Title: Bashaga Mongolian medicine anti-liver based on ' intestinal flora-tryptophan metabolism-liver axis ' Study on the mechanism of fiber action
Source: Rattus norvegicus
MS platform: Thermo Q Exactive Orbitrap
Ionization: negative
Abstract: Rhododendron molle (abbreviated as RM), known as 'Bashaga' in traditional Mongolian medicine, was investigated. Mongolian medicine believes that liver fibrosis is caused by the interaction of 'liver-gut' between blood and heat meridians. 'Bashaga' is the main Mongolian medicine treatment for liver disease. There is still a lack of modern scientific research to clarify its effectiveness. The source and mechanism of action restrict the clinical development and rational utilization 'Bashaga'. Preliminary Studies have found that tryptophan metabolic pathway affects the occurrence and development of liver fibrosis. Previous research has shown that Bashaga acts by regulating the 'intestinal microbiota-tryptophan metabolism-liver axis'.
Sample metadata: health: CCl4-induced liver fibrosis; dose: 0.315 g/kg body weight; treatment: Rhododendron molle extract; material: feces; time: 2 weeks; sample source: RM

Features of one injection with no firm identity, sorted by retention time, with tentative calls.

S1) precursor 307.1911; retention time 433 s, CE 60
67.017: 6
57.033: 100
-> Tentative composition C18H27O4-. This scan alone may not settle the call.

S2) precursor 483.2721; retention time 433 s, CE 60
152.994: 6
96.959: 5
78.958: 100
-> Tentative composition C22H44O9P-. This scan alone may not settle the call. Much of the strong signal is not assigned to this ion.

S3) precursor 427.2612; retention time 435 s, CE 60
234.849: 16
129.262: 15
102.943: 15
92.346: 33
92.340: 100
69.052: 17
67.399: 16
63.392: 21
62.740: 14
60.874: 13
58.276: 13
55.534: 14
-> Composition C24H40ClO4-; not identified further. Another ion of the same compound would help confirm this. Much of the strong signal is not assigned to this ion.

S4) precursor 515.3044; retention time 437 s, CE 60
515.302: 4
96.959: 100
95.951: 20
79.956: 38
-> Ion C27H47O7S-, likely [M-H]- of C27H48O7S; structure open.

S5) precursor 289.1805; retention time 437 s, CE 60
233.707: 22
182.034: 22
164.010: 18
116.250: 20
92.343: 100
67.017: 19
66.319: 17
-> Tentative composition C18H25O3-. This scan alone may not settle the call. Much of the strong signal is not assigned to this ion.

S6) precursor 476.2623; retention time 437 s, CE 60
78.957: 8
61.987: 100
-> Tentative composition C24H39NNaO7-. Another ion of the same compound would help confirm this.

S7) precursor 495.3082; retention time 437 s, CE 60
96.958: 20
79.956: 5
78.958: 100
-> Tentative composition C29H44NaO5-. Another ion of the same compound would help confirm this. Much of the strong signal is not assigned to this ion.

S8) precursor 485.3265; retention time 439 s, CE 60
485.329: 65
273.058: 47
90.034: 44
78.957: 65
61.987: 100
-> Tentative composition C30H45O5-. This scan alone may not settle the call. Much of the strong signal is not assigned to this ion.

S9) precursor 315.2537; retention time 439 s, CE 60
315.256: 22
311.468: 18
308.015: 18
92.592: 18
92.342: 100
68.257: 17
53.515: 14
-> Tentative composition C18H35O4-. This scan alone may not settle the call. Much of the strong signal is not assigned to this ion.

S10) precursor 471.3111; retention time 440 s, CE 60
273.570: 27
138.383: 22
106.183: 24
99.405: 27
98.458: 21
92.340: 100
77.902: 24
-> Tentative composition C29H43O5-. This scan alone may not settle the call. Much of the strong signal is not assigned to this ion.

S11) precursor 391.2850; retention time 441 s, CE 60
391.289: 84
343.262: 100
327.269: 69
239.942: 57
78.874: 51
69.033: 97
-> Composition C24H39O4-; not identified further.

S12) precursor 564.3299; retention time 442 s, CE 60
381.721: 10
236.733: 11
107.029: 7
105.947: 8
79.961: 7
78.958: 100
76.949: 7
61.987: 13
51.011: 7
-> Tentative composition C27H51NO9P-.

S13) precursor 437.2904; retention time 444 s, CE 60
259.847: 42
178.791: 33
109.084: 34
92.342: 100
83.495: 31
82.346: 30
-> Tentative composition C25H41O6-. Much of the strong signal is not assigned to this ion.

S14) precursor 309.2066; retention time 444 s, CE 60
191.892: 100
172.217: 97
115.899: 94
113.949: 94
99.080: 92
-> Tentative composition C18H29O4-. This scan alone may not settle the call. Much of the strong signal is not assigned to this ion.

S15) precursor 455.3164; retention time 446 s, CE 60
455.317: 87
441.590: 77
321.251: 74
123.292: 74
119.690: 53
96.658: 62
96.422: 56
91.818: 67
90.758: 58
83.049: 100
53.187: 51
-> Tentative composition C29H43O4-. This scan alone may not settle the call. Much of the strong signal is not assigned to this ion.

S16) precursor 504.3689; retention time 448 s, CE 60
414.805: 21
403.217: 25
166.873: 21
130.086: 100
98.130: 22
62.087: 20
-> Tentative composition C30H50NO5-. This scan alone may not settle the call. Much of the strong signal is not assigned to this ion.

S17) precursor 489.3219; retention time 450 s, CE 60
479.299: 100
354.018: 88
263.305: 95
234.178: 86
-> Tentative composition C29H45O6-. Another ion of the same compound would help confirm this. Much of the strong signal is not assigned to this ion.

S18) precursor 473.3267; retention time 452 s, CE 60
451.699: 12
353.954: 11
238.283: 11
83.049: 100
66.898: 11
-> Tentative composition C29H45O5-. Much of the strong signal is not assigned to this ion.

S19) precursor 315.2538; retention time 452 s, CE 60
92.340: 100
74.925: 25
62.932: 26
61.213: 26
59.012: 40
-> Tentative composition C18H35O4-. Much of the strong signal is not assigned to this ion.
